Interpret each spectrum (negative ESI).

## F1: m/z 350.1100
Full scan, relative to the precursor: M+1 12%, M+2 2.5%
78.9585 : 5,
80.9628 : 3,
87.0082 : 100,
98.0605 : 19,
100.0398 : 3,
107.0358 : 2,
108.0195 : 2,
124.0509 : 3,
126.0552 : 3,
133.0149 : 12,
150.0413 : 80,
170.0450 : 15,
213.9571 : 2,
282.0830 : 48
Neutral losses: C6H12O6 to 170.0450. Candidate ion formulas, none certain: C14H24NO5S2- (score 0.10, explains 79%). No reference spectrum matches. Elutes at 4.1 min. Energy setting: 35.

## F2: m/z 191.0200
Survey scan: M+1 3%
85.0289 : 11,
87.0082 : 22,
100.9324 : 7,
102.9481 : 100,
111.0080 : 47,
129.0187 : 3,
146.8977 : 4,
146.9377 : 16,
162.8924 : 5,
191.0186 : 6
Citric acid, O=C(O)CC(O)(CC(=O)O)C(=O)O; C6H8O7, [M-H]-. No standard was run. Some main peaks are unassigned, so the spectrum may be mixed. Elutes at 4.0 min. Energy setting: 35.

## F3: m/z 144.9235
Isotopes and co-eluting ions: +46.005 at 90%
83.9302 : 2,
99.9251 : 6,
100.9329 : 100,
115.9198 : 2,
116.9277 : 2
Likely inorganic or metal-containing ion. (p = 0.80). Elutes at 4.1 min. Energy setting: 35.

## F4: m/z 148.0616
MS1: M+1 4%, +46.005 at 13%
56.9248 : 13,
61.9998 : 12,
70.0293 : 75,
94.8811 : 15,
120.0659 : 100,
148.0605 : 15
Best ion formula, uncertain: C5H10NO4-. (p = 0.76). Elutes at 4.0 min. Energy setting: 35.
Fragment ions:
  70.0293 C3H4NO- (C2H6O3 lost)
  120.0659 C4H10NO3- (CO lost)
  148.0605 C5H10NO4- (precursor)

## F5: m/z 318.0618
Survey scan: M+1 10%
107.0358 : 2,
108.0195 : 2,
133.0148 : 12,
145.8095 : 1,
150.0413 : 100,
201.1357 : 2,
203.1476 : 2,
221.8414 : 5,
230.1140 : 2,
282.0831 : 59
[M+Cl]- of C10H13N5O5, probably Guanosine, Nc1nc2c(ncn2C2OC(CO)C(O)C2O)c(=O)[nH]1. Likely class: Purine nucleosides. (p = 0.87). Elutes at 4.1 min. Energy setting: 35.
Fragment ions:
  150.0413 C5H4N5O- from *n1cnc2c(=O)[nH]c(N)nc21
  282.0831 C10H12N5O5- (HCl lost)
Possible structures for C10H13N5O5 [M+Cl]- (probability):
  Guanosine, Nc1nc2c(ncn2C2OC(CO)C(O)C2O)c(=O)[nH]1: 87%
  other: 13%

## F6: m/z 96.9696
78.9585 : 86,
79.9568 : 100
The ion is H2O4P-. Possibly formed in the source. The spectrum may be mixed. Elutes at 4.1 min. Energy setting: 35.

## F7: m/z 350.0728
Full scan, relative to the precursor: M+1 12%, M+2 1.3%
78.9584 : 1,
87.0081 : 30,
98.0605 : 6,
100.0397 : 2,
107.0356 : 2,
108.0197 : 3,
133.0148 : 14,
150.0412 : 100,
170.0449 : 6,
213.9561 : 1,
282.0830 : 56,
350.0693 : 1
[M-H+HCOONa]- of C10H13N5O5; a weak lead is Guanosine, Nc1nc2c(ncn2C2OC(CO)C(O)C2O)c(=O)[nH]1 or something close to it. This ion alone may not settle the call. (p = 0.57). Elutes at 4.0 min. Energy setting: 35.
Fragment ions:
  87.0081 C3H3O3-
  98.0605 C5H8NO-
  150.0412 C5H4N5O-
  170.0449 C7H8NO4-
  282.0830 C10H12N5O5- (CHNaO2 lost)
  350.0693 C11H13N5NaO7- (precursor)

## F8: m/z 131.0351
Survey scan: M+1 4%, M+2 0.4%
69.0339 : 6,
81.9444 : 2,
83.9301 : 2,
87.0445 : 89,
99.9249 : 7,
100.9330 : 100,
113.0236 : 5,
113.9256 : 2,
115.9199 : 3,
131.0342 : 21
[M-H]- of C5H8O4; best candidate, uncertain: Glutaric acid, O=C(O)CCCC(=O)O. Elutes at 4.1 min. Energy setting: 35.

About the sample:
Source: Homo sapiens
Instrument: Thermo Fusion Tribrid Orbitrap
Study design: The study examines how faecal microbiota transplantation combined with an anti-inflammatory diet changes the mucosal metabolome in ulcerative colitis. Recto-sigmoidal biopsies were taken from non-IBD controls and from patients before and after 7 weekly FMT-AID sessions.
Sample: clinical group: ulcerative colitis; material: colon biopsy; treatment: before FMT-AID; sample source: Biopsy; factor: Pre-FMT
Study: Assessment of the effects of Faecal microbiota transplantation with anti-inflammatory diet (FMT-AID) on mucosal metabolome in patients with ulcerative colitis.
